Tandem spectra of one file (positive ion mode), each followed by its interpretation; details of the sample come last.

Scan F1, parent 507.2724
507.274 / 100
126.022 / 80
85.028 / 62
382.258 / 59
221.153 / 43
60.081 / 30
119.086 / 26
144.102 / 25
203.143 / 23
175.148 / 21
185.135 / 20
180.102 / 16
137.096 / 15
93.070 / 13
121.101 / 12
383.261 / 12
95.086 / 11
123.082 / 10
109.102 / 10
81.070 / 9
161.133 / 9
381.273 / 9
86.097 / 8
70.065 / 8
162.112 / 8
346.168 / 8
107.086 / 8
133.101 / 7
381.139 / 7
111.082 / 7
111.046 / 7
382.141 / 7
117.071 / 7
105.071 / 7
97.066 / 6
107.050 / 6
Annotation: C23H43N2O8S+; most likely C23H42N2O8S as [M+H]+. No structure assigned. tR 193 s.
Chance of each structure for C23H42N2O8S [M+H]+: 0.11 C[N+](C)(C)CC(CC(=O)[O-])OC(=O)CCCCCCCC=CCCCC(=O)NCCS(=O)(=O)O (in silico) | 0.89 none of these
Peak formulas, by exact mass: 60.081 C3H10N+ | 70.065 C4H8N+ | 81.070 C6H9+ | 85.028 C4H5O2+ | 86.097 C5H12N+ | 93.070 C7H9+ | 95.086 C7H11+ | 97.066 C6H9O+ | 105.071 C8H9+ | 107.050 C7H7O+ | 107.086 C8H11+ | 109.102 C8H13+ | 119.086 C9H11+ | 121.101 C9H13+ | 126.022 C2H8NO3S+ | 133.101 C10H13+ | 137.096 C9H13O+ | 144.102 C7H14NO2+ | 161.133 C12H17+ | 162.112 C7H16NO3+ | 175.148 C13H19+ | 180.102 C10H14NO2+ | 185.135 C11H21S+ | 203.143 C14H19O+ | 221.153 C14H21O2+ | 346.168 C16H28NO5S+ | 381.273 C21H37N2O4+ | 382.258 C21H36NO5+ | 507.274 precursor

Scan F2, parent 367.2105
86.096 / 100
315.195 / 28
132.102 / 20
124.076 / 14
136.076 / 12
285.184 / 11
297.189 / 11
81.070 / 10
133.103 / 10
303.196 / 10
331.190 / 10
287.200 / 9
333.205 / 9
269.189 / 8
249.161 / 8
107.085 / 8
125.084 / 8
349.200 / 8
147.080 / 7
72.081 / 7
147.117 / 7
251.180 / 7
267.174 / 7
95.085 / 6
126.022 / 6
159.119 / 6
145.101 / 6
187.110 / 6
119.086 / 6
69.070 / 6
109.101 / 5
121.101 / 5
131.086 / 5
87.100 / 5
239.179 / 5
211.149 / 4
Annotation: Low-mass fragments fit 147.117 C11H15+, 145.101 C11H13+, 121.101 C9H13+, 119.086 C9H11+, 109.101 C8H13+, 107.085 C8H11+, 95.085 C7H11+, 86.096 C5H12N+, 81.070 C6H9+, 72.081 C4H10N+, 69.070 C5H9+. Commonly read as 86.096 (leucine or isoleucine immonium), though other structures fit. No formula scored well. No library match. tR 194 s.

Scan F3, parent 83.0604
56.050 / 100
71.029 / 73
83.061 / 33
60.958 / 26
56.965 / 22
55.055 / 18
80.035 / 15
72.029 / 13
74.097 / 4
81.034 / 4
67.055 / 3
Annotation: Composition C4H7N2+; not identified further. A better scan would help confirm this. tR 194 s.

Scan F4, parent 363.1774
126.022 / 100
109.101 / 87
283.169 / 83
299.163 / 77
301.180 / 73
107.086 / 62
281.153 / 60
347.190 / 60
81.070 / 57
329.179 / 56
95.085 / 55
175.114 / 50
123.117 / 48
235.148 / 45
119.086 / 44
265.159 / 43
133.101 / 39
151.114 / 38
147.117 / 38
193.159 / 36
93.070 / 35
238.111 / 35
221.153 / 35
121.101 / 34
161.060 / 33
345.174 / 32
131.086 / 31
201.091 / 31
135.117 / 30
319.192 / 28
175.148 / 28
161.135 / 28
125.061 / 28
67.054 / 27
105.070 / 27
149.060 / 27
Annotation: Ion formula probably C20H27O6+. tR 195 s.
Peak formulas, by exact mass: 67.054 C5H7+ | 81.070 C6H9+ | 93.070 C7H9+ | 95.085 C7H11+ | 105.070 C8H9+ | 107.086 C8H11+ | 109.101 C8H13+ | 119.086 C9H11+ | 121.101 C9H13+ | 123.117 C9H15+ | 131.086 C10H11+ | 133.101 C10H13+ | 135.117 C10H15+ | 147.117 C11H15+ | 149.060 C9H9O2+ | 161.060 C10H9O2+ | 175.148 C13H19+ | 193.159 C13H21O+ | 201.091 C13H13O2+ | 221.153 C14H21O2+ | 235.148 C18H19+ | 265.159 C19H21O+ | 281.153 C19H21O2+ | 283.169 C19H23O2+ | 299.163 C19H23O3+ | 301.180 C19H25O3+ | 319.192 C19H27O4+

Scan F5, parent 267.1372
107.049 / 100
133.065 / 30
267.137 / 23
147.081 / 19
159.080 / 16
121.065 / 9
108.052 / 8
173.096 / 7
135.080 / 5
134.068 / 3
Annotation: C18H19O2+; most likely C18H18O2 as [M+H]+. No structure assigned. tR 196 s.
Chance of each structure for C18H18O2 [M+H]+: 0.08 4b,5,6,10b,11,12-hexahydrochrysene-2,8-diol, Oc1ccc2c(c1)CCC1c3ccc(O)cc3CCC21 | 0.05 Oc1ccc2c(c1)CCC1(C2)Cc2ccc(O)cc2C1 | 0.04 Oc1ccc2c(c1)CC1(CC2)Cc2ccc(O)cc2C1 | 0.83 none of these
Peak formulas, by exact mass: 107.049 C7H7O+ | 121.065 C8H9O+ | 133.065 C9H9O+ | 135.080 C9H11O+ | 147.081 C10H11O+ | 159.080 C11H11O+ | 173.096 C12H13O+ | 267.137 precursor

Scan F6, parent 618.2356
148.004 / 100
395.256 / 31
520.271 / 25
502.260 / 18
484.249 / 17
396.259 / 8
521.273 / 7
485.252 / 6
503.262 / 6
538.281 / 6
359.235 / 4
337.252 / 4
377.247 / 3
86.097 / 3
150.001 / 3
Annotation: Tentatively 3-Sulfocholyltaurine, CC(CCC(=O)NCCS(=O)(=O)O)C1CCC2C3C(O)CC4CC(OS(=O)(=O)O)CCC4(C)C3CC(O)C12C or a related isomer (C26H45NO10S2, [M+Na]+). tR 197 s.
Chance of each structure for C26H45NO10S2 [M+Na]+: 0.14 3-Sulfocholyltaurine, CC(CCC(=O)NCCS(=O)(=O)O)C1CCC2C3C(O)CC4CC(OS(=O)(=O)O)CCC4(C)C3CC(O)C12C | 0.09 CC(CCC(=O)NCCS(=O)(=O)O)C1CCC2C3C(OS(=O)(=O)O)CC4CC(O)CCC4(C)C3CC(O)C12C | 0.07 CC(CCC(=O)NCCS(=O)(=O)O)C1CCC2C3C(OS(=O)(=O)O)C(O)C4CC(O)CCC4(C)C3CCC12C | 0.70 none of these
Peak formulas, by exact mass: 520.271 C26H43NNaO6S+ | 538.281 C26H45NNaO7S+

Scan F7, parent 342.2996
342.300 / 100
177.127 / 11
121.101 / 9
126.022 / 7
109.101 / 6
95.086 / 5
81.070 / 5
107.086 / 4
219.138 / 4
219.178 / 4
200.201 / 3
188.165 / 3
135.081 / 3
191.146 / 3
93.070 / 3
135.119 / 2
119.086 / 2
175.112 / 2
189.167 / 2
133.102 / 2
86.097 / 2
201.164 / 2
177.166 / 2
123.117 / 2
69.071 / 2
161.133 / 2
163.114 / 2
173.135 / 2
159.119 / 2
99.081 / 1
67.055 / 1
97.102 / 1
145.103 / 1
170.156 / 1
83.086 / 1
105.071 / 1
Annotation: Ion formula probably C20H40NO3+. tR 198 s.
Peak formulas, by exact mass: 67.055 C5H7+ | 69.071 C5H9+ | 81.070 C6H9+ | 83.086 C6H11+ | 86.097 C5H12N+ | 93.070 C7H9+ | 95.086 C7H11+ | 97.102 C7H13+ | 99.081 C6H11O+ | 107.086 C8H11+ | 109.101 C8H13+ | 119.086 C9H11+ | 121.101 C9H13+ | 123.117 C9H15+ | 133.102 C10H13+ | 135.081 C9H11O+ | 161.133 C12H17+ | 175.112 C12H15O+ | 177.127 C12H17O+ | 188.165 C10H22NO2+ | 200.201 C12H26NO+ | 342.300 precursor

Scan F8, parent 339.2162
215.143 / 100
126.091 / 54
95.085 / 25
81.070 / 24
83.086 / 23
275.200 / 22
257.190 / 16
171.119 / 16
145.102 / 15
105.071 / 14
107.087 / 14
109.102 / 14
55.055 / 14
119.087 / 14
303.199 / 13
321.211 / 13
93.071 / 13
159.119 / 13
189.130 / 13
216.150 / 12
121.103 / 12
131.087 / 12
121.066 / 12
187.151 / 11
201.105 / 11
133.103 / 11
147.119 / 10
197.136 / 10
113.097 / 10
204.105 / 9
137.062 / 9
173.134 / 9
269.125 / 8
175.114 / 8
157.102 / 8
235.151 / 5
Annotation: Composition C19H31O5+; not identified further. A better scan would help confirm this. Some main peaks are unassigned, so the spectrum may be mixed. tR 198 s.

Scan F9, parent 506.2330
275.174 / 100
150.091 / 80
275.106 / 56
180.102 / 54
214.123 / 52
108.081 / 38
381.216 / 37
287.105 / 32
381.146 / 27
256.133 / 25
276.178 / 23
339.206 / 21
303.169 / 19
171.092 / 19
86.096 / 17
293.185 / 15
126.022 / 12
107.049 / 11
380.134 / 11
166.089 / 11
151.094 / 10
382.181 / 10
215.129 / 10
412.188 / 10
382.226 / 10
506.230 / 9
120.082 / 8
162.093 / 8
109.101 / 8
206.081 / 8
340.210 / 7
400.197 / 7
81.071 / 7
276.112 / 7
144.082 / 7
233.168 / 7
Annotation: Low-mass fragments fit 171.092 C11H11N2+, 109.101 C8H13+, 108.081 C7H10N+, 86.096 C5H12N+, 81.071 C6H9+. Commonly read as 86.096 (leucine or isoleucine immonium), though other structures fit. No formula scored well. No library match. tR 199 s.

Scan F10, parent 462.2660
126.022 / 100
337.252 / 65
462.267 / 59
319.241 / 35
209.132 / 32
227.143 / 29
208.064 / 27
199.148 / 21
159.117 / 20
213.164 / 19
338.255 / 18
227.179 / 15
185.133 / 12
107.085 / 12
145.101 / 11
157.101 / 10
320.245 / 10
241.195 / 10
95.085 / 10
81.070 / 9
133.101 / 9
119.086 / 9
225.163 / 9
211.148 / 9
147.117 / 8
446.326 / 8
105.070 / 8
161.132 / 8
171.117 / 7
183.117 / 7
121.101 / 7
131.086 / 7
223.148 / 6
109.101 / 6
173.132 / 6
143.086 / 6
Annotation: Ion formula probably C26H40NO4S+. tR 199 s.
Peak formulas, by exact mass: 81.070 C6H9+ | 95.085 C7H11+ | 105.070 C8H9+ | 107.085 C8H11+ | 109.101 C8H13+ | 119.086 C9H11+ | 121.101 C9H13+ | 126.022 C2H8NO3S+ | 131.086 C10H11+ | 133.101 C10H13+ | 143.086 C11H11+ | 145.101 C11H13+ | 147.117 C11H15+ | 157.101 C12H13+ | 159.117 C12H15+ | 161.132 C12H17+ | 171.117 C13H15+ | 173.132 C13H17+ | 183.117 C14H15+ | 185.133 C14H17+ | 199.148 C15H19+ | 208.064 C7H14NO4S+ | 209.132 C16H17+ | 211.148 C16H19+ | 213.164 C16H21+ | 223.148 C17H19+ | 225.163 C17H21+ | 227.143 C16H19O+ | 227.179 C17H23+ | 241.195 C18H25+ | 319.241 C24H31+ | 337.252 C24H33O+ | 462.267 precursor

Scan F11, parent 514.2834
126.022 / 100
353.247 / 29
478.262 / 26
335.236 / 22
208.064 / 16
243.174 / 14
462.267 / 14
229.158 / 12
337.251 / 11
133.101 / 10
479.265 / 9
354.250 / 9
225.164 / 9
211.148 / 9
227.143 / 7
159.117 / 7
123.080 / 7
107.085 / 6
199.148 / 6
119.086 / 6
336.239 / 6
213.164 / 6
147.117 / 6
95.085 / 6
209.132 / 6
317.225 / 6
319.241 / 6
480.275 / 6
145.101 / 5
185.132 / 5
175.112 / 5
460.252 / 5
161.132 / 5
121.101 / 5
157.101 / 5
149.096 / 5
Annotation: Likely CC(CCC(=O)NCCS(=O)(=O)O)C1CCC2C3C(O)CC4CC(=O)CCC4(C)C3CC(O)C12C or a close isomer (C26H43NO7S, [M+H]+). Likely class: Steroids and steroid derivatives. tR 200 s.
Peak formulas, by exact mass: 95.085 C7H11+ | 107.085 C8H11+ | 119.086 C9H11+ | 121.101 C9H13+ | 123.080 C8H11O+ | 126.022 C2H8NO3S+ | 133.101 C10H13+ | 145.101 C11H13+ | 147.117 C11H15+ | 149.096 C10H13O+ | 157.101 C12H13+ | 159.117 C12H15+ | 161.132 C12H17+ | 175.112 C12H15O+ | 185.132 C14H17+ | 199.148 C15H19+ | 208.064 C7H14NO4S+ | 209.132 C16H17+ | 211.148 C16H19+ | 213.164 C16H21+ | 225.164 C17H21+ | 227.143 C16H19O+ | 229.158 C16H21O+ | 243.174 C17H23O+ | 317.225 C24H29+ | 319.241 C24H31+ | 335.236 C24H31O+ | 337.251 C24H33O+ | 353.247 C24H33O2+ | 460.252 C26H38NO4S+ | 478.262 C26H40NO5S+

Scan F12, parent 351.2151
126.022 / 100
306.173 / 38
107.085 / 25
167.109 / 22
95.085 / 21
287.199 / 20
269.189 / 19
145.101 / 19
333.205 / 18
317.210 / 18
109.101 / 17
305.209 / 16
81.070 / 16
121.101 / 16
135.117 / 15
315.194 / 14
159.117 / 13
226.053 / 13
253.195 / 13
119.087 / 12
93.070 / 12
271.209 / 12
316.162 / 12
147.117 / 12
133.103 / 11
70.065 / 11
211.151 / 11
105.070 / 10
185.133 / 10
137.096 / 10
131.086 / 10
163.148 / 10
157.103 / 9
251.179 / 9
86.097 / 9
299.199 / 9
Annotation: Neutral losses: H2O to 333.205, 2 H2O to 315.194, CH2O2 to 305.209, CH2O2 + H2O to 287.199. Low-mass fragments fit 163.148 C12H19+, 159.117 C12H15+, 147.117 C11H15+, 145.101 C11H13+, 135.117 C10H15+, 131.086 C10H11+, 121.101 C9H13+, 109.101 C8H13+, 107.085 C8H11+, 105.070 C8H9+, 95.085 C7H11+, 93.070 C7H9+, 86.097 C5H12N+, 81.070 C6H9+, 70.065 C4H8N+. No formula scored well. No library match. tR 200 s.

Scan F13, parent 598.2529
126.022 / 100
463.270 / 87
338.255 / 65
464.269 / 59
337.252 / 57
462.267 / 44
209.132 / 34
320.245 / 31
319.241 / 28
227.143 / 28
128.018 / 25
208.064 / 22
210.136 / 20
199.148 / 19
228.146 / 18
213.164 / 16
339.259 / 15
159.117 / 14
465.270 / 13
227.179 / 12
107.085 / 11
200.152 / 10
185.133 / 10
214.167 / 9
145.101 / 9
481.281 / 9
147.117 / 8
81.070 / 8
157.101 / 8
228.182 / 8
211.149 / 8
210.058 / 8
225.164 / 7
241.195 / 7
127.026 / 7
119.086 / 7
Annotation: Low-mass fragments fit 159.117 C12H15+, 157.101 C12H13+, 147.117 C11H15+, 145.101 C11H13+, 119.086 C9H11+, 107.085 C8H11+, 81.070 C6H9+. No formula scored well. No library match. tR 200 s.

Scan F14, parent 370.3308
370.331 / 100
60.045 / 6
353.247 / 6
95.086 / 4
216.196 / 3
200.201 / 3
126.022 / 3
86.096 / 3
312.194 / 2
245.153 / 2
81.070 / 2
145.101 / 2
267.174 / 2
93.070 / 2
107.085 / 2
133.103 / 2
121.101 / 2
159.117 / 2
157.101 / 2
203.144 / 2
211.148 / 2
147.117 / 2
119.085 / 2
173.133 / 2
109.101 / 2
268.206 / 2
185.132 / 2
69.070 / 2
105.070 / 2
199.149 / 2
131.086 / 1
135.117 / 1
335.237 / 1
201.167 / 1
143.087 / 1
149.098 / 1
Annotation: Ion formula probably C22H44NO3+. tR 201 s.
Peak formulas, by exact mass: 60.045 C2H6NO+ | 69.070 C5H9+ | 81.070 C6H9+ | 86.096 C5H12N+ | 93.070 C7H9+ | 95.086 C7H11+ | 105.070 C8H9+ | 107.085 C8H11+ | 109.101 C8H13+ | 119.085 C9H11+ | 121.101 C9H13+ | 131.086 C10H11+ | 135.117 C10H15+ | 145.101 C11H13+ | 147.117 C11H15+ | 157.101 C12H13+ | 159.117 C12H15+ | 173.133 C13H17+ | 185.132 C14H17+ | 199.149 C15H19+ | 200.201 C12H26NO+ | 203.144 C14H19O+ | 216.196 C12H26NO2+ | 370.331 precursor

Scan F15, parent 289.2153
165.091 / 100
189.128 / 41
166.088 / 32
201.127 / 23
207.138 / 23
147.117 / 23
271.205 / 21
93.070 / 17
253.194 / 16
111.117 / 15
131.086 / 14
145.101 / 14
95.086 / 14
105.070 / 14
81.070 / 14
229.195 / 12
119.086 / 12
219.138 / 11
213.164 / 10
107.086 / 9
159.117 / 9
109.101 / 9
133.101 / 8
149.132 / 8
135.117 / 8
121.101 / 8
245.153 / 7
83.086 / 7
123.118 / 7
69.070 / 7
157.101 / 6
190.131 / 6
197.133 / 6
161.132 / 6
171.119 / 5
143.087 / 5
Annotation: Ion formula probably C19H29O2+. A better scan would help confirm this. tR 203 s.
Peak formulas, by exact mass: 69.070 C5H9+ | 81.070 C6H9+ | 83.086 C6H11+ | 93.070 C7H9+ | 95.086 C7H11+ | 105.070 C8H9+ | 107.086 C8H11+ | 109.101 C8H13+ | 111.117 C8H15+ | 119.086 C9H11+ | 121.101 C9H13+ | 131.086 C10H11+ | 133.101 C10H13+ | 135.117 C10H15+ | 145.101 C11H13+ | 147.117 C11H15+ | 149.132 C11H17+ | 157.101 C12H13+ | 159.117 C12H15+ | 161.132 C12H17+ | 165.091 C10H13O2+ | 189.128 C13H17O+ | 201.127 C14H17O+ | 207.138 C13H19O2+ | 213.164 C16H21+ | 219.138 C14H19O2+ | 229.195 C17H25+ | 245.153 C16H21O2+ | 253.194 C19H25+ | 271.205 C19H27O+

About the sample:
Organism or sample type: Mus musculus
Acquired on: Q-Exactive
Preparation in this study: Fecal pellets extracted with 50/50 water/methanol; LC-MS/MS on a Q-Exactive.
Extract: 50/50 water/methanol
Setting: On counter
Dose: 8 weeks
Cage: 4
Genotype: LDLR knockout
Treatment: room air control
Latitude and longitude as deposited: 32.84 N, 117.26 W
Time: collection 3
Medium: high-fat diet
Material: feces
Dataset: Mouse Fecal Metabolites
Accession: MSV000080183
